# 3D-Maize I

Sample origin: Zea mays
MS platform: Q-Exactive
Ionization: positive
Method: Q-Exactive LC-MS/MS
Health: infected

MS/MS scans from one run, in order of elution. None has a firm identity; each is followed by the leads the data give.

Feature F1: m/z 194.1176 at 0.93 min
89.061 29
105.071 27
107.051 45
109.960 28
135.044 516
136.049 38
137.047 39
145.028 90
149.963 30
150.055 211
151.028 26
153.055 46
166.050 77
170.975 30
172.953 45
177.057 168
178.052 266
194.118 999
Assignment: Best ion formula, uncertain: C11H16NO2+. (p = 0.52).
Peak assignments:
  194.118 C11H16NO2+ (precursor)
  150.055 C8H8NO2+ (loss of C3H8)
  135.044 C8H7O2+ (loss of C3H9N)

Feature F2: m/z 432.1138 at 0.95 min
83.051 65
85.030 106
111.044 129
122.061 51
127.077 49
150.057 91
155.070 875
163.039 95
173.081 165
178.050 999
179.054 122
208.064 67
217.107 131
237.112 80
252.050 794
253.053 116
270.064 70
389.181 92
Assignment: Ion C17H22NO12+, likely [M+H]+ of C17H21NO12; structure open. (p = 0.70).
Peak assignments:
  252.050 C11H10NO6+ (loss of C6H12O6)
  237.112 C13H17O4+ (loss of C4H5NO8)
  217.107 C10H17O5+
  178.050 C9H8NO3+
  173.081 C8H13O4+
  163.039 C9H7O3+
  155.070 C8H11O3+
  111.044 C6H7O2+

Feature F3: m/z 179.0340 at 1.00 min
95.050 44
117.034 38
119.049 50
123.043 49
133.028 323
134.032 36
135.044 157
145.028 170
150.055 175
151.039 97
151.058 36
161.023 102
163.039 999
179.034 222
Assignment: Ion formula C9H7O4+; adduct and structure open.

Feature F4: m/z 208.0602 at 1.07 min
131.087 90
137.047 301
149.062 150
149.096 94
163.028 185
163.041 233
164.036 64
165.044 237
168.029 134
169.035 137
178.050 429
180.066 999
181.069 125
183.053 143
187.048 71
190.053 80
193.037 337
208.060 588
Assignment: Best ion formula, uncertain: C10H10NO4+. (p = 0.64).
Peak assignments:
  208.060 C10H10NO4+ (precursor)
  193.037 C9H7NO4+•
  183.053 C8H9NO4+•
  180.066 C9H10NO3+ (loss of CO)
  178.050 C9H8NO3+ (loss of CH2O)
  168.029 C7H6NO4+ (loss of C3H4)
  137.047 C7H7NO2+•

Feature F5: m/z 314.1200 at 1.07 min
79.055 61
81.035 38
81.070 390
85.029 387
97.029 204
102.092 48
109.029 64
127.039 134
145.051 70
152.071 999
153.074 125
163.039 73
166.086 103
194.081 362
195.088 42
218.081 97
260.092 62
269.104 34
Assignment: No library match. Candidate ion formulas, none certain: C18H17FNO3+ 0.17. Fragments with one fitting formula: 127.039 C6H7O3+, 109.029 C6H5O2+, 97.029 C5H5O2+, 85.029 C4H5O2+, 81.070 C6H9+, 79.055 C6H7+.

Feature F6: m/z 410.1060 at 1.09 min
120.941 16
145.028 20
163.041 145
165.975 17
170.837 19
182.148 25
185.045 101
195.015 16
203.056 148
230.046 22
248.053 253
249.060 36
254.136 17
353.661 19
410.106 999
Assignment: Best ion formula, uncertain: C16H21NNaO10+. (p = 0.66).
Peak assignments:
  410.106 C16H21NNaO10+ (precursor)
  249.060 C7H14NaO8+ (loss of C9H7NO2)
  248.053 C10H11NNaO5+ (loss of C6H10O5)
  203.056 C8H11O6+
  185.045 C8H9O5+
  165.975 C4HNNaO5+
  145.028 C9H5O2+

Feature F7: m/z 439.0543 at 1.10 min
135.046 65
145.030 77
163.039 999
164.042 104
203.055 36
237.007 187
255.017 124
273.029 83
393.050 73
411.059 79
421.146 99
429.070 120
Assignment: Reads as calcium adduct ion (CaC17H19O11+). (p = 0.75)

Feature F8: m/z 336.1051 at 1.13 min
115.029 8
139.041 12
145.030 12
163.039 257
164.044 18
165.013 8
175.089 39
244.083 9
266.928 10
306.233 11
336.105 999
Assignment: Ion C14H19NNaO7+, likely [M+Na]+ of C14H19NO7; structure open. Another ion of the same compound would help confirm this. (p = 0.85).
Peak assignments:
  336.105 C14H19NNaO7+ (precursor)
  163.039 C9H7O3+ (loss of C5H12NNaO4)
  145.030 C9H5O2+ (loss of C5H14NNaO5)
